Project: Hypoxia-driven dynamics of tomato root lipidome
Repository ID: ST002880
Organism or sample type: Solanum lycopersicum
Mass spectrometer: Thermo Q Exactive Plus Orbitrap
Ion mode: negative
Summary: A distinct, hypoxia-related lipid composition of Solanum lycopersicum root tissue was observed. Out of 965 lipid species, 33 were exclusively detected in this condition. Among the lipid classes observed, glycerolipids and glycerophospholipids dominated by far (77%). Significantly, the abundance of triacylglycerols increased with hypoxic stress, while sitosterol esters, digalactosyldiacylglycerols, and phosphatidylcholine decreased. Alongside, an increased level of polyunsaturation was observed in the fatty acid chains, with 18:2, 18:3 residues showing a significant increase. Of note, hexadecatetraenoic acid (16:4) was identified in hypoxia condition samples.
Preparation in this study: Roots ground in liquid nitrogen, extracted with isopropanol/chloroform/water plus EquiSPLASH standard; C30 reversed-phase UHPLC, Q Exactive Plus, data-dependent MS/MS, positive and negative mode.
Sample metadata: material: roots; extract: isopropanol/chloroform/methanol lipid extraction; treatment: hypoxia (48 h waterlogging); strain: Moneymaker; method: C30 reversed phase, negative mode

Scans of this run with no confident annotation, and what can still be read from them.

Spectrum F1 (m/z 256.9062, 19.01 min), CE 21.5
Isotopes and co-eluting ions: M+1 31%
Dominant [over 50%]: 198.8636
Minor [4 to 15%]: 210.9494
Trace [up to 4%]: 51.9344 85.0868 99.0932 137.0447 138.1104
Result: Likely inorganic or metal-containing ion. A better scan would help confirm this.

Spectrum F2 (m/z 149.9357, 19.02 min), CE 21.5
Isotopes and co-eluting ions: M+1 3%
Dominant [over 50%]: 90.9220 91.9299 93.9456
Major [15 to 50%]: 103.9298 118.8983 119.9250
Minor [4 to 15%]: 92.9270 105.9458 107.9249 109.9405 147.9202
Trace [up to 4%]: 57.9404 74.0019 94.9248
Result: Likely inorganic or metal-containing ion.

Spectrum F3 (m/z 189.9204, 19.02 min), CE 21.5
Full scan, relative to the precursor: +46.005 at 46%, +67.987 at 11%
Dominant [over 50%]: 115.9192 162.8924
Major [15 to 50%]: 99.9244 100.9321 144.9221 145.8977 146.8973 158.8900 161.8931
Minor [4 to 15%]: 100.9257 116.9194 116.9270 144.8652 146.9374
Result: Likely inorganic or metal-containing ion.

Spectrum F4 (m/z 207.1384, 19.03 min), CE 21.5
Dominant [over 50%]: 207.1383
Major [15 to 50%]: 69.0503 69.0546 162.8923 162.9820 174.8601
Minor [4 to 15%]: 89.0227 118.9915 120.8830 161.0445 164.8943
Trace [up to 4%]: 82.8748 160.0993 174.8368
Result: Likely inorganic or metal-containing ion. The spectrum may be mixed.

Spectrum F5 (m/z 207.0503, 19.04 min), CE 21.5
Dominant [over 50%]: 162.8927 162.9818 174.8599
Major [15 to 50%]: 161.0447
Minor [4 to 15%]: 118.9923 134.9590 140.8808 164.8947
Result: Likely inorganic or metal-containing ion. The spectrum may be mixed.

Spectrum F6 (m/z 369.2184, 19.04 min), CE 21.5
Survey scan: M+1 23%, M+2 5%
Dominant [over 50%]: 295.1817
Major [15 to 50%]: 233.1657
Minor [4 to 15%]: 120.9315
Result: Ion formula probably C22H29N2O3-. A better scan would help confirm this.
Peak formulas, by exact mass: 295.1817 = C19H23N2O-; 233.1657 = C14H21N2O-

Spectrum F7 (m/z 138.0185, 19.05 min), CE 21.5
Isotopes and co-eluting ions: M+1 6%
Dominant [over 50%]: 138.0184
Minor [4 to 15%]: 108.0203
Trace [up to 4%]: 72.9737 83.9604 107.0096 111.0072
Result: Likely inorganic or metal-containing ion. A better scan would help confirm this.

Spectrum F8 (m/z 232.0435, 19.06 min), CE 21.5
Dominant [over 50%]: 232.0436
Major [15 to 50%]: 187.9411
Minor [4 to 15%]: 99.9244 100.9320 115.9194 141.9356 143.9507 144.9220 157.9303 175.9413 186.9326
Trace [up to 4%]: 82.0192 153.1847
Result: Likely inorganic or metal-containing ion. The spectrum may be mixed.

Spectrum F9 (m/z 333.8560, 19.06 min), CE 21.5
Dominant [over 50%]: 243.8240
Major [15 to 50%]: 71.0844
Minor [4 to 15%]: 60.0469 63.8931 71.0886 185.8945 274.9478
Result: Likely inorganic or metal-containing ion.

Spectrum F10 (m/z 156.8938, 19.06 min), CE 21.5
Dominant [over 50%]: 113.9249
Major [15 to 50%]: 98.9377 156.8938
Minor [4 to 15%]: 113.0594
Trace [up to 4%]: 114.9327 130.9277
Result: Likely inorganic or metal-containing ion. The spectrum may be mixed.

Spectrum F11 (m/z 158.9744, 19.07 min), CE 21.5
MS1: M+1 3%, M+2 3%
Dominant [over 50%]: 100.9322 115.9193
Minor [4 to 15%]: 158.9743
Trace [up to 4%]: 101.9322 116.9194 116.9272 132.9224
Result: Likely inorganic or metal-containing ion.

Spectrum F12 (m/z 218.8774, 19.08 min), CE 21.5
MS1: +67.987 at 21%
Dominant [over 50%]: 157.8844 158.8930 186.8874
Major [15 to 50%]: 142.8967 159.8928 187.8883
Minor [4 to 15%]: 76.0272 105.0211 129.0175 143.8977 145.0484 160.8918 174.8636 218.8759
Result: Likely inorganic or metal-containing ion.

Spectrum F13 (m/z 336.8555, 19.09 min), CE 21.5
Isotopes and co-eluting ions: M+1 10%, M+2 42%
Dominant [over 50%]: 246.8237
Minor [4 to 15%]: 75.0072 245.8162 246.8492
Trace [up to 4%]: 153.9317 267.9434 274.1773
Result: Likely inorganic or metal-containing ion.

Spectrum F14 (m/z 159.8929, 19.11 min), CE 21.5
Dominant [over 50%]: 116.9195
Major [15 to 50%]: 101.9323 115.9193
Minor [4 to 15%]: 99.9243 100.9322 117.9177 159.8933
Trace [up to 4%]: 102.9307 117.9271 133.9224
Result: Likely inorganic or metal-containing ion. The spectrum may be mixed.

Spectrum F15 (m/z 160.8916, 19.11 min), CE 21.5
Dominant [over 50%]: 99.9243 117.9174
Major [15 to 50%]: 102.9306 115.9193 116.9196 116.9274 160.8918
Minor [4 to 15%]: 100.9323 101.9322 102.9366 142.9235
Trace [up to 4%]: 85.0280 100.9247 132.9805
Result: Likely inorganic or metal-containing ion. The spectrum may be mixed.
